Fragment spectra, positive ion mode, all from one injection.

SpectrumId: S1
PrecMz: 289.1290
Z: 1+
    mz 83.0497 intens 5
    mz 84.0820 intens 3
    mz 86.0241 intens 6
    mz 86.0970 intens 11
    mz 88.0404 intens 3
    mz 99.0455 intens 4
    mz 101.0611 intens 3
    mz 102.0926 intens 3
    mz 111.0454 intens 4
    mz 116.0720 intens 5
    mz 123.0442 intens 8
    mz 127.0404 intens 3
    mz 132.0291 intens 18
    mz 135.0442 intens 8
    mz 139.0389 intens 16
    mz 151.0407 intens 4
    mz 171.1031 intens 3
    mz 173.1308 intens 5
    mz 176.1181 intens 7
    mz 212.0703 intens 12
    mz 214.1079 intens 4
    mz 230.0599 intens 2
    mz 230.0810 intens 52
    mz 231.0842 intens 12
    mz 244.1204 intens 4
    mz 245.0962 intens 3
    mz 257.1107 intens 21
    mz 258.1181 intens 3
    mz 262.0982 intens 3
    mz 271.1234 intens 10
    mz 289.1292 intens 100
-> Ion C14H17N4O3+, likely [M+H]+ of C14H16N4O3; structure open. RT 0.6 min.
Peak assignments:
289.1292 C14H17N4O3+ (precursor)
230.0810 C13H12NO3+ (CH5N3 lost)
212.0703 C13H10NO2+ (CH7N3O lost)
176.1181 C10H14N3+
139.0389 C7H7O3+
135.0442 C8H7O2+
123.0442 C7H7O2+
88.0404 C3H6NO2+
86.0970 C5H12N+
86.0241 C3H4NO2+
83.0497 C5H7O+

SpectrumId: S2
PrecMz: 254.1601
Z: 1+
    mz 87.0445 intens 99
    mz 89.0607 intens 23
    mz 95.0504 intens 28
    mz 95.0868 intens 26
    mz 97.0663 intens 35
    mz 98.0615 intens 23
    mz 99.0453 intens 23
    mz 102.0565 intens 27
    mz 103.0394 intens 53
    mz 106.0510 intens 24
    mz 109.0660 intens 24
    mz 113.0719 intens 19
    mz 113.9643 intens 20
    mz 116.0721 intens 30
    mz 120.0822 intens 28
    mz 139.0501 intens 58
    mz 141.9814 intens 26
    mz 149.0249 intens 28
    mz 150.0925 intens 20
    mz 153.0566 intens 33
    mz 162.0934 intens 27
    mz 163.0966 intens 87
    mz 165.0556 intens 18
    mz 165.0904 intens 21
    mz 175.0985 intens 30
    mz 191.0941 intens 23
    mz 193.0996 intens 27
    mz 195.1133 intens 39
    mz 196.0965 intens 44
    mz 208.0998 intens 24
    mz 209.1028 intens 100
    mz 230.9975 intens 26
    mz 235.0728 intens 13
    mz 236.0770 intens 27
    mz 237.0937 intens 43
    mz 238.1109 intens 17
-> Ion formula C10H24NO6+; adduct and structure open. A better scan would help confirm this. RT 0.6 min.

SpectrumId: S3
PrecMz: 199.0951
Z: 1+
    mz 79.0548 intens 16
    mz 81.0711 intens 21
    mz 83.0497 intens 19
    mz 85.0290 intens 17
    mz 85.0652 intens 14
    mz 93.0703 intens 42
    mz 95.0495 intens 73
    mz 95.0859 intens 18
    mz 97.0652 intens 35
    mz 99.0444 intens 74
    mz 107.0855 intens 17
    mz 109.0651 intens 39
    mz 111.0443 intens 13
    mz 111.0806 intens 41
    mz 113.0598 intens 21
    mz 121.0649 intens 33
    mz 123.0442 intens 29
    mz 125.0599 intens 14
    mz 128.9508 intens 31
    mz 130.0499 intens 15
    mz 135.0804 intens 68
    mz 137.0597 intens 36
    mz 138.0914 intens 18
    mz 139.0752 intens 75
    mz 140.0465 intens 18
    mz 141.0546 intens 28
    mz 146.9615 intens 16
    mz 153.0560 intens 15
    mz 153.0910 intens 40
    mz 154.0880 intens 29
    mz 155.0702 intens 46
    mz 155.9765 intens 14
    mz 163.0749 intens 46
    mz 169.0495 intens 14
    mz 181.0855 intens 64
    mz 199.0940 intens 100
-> Losses from the precursor: H2O to 181.0855, 2 H2O to 163.0749, C2H4O2 to 139.0752, CH2O2 + H2O to 135.0804. Small ions: 141.0546 C7H9O3+, 138.0914 C8H12NO+, 135.0804 C9H11O+, 130.0499 C5H8NO3+, 125.0599 C7H9O2+, 123.0442 C7H7O2+, 121.0649 C8H9O+, 113.0598 C6H9O2+, 111.0806 C7H11O+, 111.0443 C6H7O2+, 109.0651 C7H9O+, 107.0855 C8H11+, 99.0444 C5H7O2+, 97.0652 C6H9O+, 95.0859 C7H11+, 95.0495 C6H7O+, 93.0703 C7H9+, 85.0652 C5H9O+, 85.0290 C4H5O2+, 83.0497 C5H7O+, 79.0548 C6H7+. No formula scored well. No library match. RT 0.6 min.

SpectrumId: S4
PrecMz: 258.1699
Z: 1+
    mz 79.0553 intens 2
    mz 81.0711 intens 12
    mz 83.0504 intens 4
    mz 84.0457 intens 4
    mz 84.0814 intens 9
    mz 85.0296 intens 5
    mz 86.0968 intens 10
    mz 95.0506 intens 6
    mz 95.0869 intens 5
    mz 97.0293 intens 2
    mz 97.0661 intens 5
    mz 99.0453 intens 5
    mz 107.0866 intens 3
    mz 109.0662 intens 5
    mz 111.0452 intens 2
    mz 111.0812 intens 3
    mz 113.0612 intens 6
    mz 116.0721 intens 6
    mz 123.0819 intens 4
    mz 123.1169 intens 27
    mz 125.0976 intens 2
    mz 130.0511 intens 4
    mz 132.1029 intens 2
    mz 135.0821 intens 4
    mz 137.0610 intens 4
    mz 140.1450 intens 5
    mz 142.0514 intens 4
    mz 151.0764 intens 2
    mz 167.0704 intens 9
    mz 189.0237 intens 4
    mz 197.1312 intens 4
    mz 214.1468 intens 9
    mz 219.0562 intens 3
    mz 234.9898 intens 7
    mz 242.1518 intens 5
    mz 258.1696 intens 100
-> Ion formula probably C13H24NO4+. RT 0.7 min.

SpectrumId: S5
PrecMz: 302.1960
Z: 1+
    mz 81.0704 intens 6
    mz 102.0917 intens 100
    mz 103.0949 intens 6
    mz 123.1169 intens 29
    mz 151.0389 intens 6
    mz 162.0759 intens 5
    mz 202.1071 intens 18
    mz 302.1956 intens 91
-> Tentatively CC1(C)CC(OC(=O)CCC(=O)O)CC(C)(C)N1CCO or a related isomer (C15H27NO5, [M+H]+). RT 0.6 min.
Peak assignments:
302.1956 C15H28NO5+ (precursor)
202.1071 C9H16NO4+
162.0759 C6H12NO4+
151.0389 C8H7O3+
123.1169 C9H15+
102.0917 C5H12NO+
81.0704 C6H9+
Ranked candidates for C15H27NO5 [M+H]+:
CC1(C)CC(O)CC(C)(C)N1CCOC(=O)CCC(=O)O, p=30%
CC1(C)CC(OC(=O)CCC(=O)O)CC(C)(C)N1CCO, p=30%
something else, p=40%

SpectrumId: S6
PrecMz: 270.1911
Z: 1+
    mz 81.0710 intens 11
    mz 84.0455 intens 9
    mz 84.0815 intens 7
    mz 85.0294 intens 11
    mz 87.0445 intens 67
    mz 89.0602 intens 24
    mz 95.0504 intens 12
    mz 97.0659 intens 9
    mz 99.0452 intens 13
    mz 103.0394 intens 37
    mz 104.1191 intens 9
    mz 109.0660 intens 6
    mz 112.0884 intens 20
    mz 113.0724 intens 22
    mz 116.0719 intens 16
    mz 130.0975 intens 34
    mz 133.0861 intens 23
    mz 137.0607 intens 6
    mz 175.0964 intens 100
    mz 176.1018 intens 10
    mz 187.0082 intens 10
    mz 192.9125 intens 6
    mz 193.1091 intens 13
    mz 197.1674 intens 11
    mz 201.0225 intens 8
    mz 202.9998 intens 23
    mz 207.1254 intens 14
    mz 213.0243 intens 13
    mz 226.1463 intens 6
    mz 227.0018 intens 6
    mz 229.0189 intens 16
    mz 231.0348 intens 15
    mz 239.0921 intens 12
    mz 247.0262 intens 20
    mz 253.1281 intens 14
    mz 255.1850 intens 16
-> Ion C11H28NO6+, likely [M+NH4]+ of C11H24O6; structure open. A better scan would help confirm this. RT 0.6 min.
Peak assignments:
175.0964 C8H15O4+ (C3H13NO2 lost)
137.0607 C8H9O2+
103.0394 C4H7O3+
97.0659 C6H9O+
89.0602 C4H9O2+
87.0445 C4H7O2+
85.0294 C4H5O2+
81.0710 C6H9+

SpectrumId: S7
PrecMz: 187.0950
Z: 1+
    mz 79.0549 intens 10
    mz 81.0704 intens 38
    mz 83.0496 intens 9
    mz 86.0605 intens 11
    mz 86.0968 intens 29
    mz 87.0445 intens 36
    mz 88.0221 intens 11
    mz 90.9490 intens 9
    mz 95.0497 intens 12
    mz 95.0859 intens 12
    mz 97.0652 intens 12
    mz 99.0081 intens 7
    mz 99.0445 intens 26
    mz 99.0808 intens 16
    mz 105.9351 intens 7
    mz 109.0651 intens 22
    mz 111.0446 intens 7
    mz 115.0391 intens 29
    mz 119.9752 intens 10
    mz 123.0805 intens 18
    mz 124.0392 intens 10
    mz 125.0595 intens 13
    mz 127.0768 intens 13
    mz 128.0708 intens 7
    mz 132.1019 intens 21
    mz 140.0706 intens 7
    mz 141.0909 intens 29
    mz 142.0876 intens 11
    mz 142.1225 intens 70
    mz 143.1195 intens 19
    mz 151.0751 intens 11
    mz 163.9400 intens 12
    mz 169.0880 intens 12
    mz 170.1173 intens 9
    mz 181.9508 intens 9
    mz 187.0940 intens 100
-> Losses from the precursor: 2 H2O to 151.0751, CH2O2 to 141.0909. Small ions: 140.0706 C7H10NO2+, 128.0708 C6H10NO2+, 123.0805 C8H11O+, 115.0391 C5H7O3+, 111.0446 C6H7O2+, 109.0651 C7H9O+, 99.0808 C6H11O+, 99.0445 C5H7O2+, 99.0081 C4H3O3+, 97.0652 C6H9O+, 95.0859 C7H11+, 83.0496 C5H7O+. No formula scored well. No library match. RT 0.7 min.

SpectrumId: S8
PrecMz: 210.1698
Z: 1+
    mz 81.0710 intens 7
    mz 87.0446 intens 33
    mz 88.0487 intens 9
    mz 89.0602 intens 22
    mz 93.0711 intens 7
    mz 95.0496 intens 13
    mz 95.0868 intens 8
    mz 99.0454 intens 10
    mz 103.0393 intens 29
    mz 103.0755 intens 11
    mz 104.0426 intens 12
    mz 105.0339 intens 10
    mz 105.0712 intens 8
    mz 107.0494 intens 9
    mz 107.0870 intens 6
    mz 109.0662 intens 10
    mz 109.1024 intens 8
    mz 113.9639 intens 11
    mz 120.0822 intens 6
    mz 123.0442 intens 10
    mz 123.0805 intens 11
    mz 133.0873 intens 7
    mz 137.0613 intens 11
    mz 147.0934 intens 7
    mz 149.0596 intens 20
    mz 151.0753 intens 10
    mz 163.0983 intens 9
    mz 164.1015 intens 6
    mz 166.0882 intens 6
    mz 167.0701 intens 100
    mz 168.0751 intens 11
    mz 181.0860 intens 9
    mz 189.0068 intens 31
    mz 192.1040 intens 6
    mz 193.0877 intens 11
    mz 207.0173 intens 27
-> No formula scored well. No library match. RT 0.7 min.

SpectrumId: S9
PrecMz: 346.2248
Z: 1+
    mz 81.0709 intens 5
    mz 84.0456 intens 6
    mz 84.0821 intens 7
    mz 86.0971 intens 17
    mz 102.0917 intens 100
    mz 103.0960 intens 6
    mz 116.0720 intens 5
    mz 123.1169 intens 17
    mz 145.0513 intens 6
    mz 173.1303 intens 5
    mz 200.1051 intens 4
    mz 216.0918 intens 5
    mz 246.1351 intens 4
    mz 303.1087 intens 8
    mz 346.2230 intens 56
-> Small ions: 145.0513 C7H5N4+, 123.1169 C9H15+, 102.0917 C5H12NO+, 86.0971 C5H12N+. Commonly read as 86.0971 (leucine or isoleucine immonium), though other structures fit. No formula scored well. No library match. RT 0.6 min.

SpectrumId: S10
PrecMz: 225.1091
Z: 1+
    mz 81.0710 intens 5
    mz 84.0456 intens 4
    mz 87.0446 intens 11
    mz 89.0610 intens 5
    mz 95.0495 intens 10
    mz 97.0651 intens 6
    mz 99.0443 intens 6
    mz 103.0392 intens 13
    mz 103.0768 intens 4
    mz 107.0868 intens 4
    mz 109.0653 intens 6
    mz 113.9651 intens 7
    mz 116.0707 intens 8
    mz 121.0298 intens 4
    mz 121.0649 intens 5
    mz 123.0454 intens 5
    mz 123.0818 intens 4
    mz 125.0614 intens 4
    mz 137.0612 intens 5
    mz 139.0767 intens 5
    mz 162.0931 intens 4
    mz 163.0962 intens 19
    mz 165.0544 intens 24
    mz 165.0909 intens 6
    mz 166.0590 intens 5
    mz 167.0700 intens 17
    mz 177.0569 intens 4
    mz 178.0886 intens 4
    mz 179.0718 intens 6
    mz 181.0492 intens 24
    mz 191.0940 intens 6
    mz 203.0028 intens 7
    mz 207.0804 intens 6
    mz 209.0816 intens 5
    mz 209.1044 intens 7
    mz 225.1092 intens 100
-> Ion C10H18NaO4+, likely [M+Na]+ of C10H18O4; structure open. RT 0.7 min.

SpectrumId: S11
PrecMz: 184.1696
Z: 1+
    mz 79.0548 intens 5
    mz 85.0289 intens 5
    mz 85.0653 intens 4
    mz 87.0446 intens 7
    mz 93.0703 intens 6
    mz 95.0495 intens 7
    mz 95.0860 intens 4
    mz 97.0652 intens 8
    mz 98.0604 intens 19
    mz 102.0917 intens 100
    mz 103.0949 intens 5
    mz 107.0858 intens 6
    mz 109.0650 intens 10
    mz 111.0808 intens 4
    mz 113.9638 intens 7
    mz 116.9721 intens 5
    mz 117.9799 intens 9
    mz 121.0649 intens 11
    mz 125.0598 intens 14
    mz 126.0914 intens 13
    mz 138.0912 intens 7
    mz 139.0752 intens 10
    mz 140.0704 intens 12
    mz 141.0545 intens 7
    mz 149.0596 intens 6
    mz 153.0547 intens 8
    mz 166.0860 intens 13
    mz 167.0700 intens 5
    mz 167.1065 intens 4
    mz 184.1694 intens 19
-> Ion C11H22NO+, likely [M+H]+ of C11H21NO; structure open. RT 0.7 min.
Peak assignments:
184.1694 C11H22NO+ (precursor)
126.0914 C7H12NO+ (C4H10 lost)
111.0808 C7H11O+ (C4H11N lost)
107.0858 C8H11+ (C3H11NO lost)
102.0917 C5H12NO+ (C6H10 lost)
98.0604 C5H8NO+ (C6H14 lost)
97.0652 C6H9O+ (C5H13N lost)
95.0860 C7H11+ (C4H11NO lost)
95.0495 C6H7O+ (C5H15N lost)
93.0703 C7H9+ (C4H13NO lost)
85.0653 C5H9O+ (C6H13N lost)
79.0548 C6H7+

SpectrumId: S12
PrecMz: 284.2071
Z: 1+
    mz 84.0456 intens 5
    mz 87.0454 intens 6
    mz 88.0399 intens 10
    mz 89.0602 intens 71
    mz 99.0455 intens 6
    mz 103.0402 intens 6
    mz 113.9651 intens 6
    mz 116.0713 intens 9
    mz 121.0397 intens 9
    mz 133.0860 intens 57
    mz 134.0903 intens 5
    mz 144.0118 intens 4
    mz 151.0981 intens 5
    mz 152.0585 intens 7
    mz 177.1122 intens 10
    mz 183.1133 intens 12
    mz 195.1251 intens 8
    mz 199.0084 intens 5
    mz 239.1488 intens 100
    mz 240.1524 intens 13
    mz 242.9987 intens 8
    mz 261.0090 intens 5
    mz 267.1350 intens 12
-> Ion C12H30NO6+, likely [M+NH4]+ of C12H26O6; structure open. A better scan would help confirm this. RT 0.7 min.
Peak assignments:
239.1488 C10H23O6+ (C2H7N lost)
89.0602 C4H9O2+

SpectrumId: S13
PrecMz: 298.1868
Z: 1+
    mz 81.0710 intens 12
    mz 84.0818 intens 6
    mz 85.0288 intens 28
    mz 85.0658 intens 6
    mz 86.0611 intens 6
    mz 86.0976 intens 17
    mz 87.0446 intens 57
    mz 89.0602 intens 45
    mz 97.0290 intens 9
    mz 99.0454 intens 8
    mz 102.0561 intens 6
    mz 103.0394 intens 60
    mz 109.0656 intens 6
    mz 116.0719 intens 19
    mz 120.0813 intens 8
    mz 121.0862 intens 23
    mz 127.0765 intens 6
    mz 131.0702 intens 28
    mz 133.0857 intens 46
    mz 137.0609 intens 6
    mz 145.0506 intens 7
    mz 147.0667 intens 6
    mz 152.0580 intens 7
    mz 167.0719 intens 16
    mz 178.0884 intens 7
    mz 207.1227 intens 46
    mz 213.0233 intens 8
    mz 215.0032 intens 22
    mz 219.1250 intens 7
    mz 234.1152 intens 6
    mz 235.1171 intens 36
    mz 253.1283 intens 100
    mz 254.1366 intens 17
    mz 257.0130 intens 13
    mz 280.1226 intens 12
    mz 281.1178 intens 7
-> Ion formula probably C12H28NO7+. RT 0.6 min.
Peak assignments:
253.1283 C10H21O7+ (C2H7N lost)
235.1171 C10H19O6+ (C2H9NO lost)
207.1227 C9H19O5+ (C3H9NO2 lost)
145.0506 C6H9O4+
137.0609 C8H9O2+
131.0702 C6H11O3+
127.0765 C7H11O2+
121.0862 C5H13O3+
109.0656 C7H9O+
103.0394 C4H7O3+
97.0290 C5H5O2+
89.0602 C4H9O2+
87.0446 C4H7O2+
85.0658 C5H9O+
85.0288 C4H5O2+
81.0710 C6H9+

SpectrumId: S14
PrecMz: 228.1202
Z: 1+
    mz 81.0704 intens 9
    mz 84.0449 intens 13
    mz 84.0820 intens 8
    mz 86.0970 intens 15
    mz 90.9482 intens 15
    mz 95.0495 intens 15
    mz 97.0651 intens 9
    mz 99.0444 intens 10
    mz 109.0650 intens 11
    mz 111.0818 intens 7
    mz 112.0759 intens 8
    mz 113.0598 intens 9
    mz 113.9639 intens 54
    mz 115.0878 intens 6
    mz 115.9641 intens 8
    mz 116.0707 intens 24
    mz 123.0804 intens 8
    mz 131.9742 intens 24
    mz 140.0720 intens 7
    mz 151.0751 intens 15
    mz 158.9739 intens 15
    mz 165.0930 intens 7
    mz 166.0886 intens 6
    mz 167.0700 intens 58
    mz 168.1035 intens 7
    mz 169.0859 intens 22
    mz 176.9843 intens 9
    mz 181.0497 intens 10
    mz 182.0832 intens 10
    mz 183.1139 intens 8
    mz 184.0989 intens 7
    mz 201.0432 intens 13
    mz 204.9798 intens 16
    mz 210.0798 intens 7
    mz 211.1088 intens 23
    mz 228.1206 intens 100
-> Ion formula C9H19NNaO4+; adduct and structure open. Another ion of the same compound would help confirm this. RT 0.6 min.

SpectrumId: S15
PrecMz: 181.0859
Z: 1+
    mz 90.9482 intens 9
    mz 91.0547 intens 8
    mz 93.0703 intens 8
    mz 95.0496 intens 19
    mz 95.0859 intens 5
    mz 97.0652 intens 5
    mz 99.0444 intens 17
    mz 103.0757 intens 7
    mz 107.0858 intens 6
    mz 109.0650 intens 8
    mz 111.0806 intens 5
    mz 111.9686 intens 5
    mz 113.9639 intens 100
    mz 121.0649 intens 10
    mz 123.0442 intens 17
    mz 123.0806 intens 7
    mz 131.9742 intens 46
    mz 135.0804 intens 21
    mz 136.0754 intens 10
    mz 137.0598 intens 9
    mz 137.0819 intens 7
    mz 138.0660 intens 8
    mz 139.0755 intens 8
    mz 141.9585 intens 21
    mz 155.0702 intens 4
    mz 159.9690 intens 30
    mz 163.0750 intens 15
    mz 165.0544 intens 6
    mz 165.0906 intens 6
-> Ion formula probably C10H13O3+. RT 0.7 min.

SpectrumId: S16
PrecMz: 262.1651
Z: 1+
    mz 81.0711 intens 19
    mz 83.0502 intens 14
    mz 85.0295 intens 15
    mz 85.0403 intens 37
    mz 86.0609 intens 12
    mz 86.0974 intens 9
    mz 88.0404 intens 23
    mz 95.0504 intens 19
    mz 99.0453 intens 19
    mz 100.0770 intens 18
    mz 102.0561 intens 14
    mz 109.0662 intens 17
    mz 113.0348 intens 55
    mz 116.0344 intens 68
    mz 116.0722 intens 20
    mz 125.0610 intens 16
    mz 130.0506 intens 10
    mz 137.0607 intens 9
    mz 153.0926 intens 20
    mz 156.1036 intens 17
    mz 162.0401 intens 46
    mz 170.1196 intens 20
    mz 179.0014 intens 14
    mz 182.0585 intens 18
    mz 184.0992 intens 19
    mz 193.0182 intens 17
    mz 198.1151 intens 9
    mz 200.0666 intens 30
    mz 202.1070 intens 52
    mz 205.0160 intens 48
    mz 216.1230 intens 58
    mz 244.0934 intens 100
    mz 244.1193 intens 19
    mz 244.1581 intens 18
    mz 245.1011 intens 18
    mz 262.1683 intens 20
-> Ion formula probably C12H24NO5+. A better scan would help confirm this. RT 0.6 min.

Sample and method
MS platform: Q Exactive
Study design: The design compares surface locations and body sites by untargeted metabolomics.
Run type: blank
Project: MS Human habitat Group 3
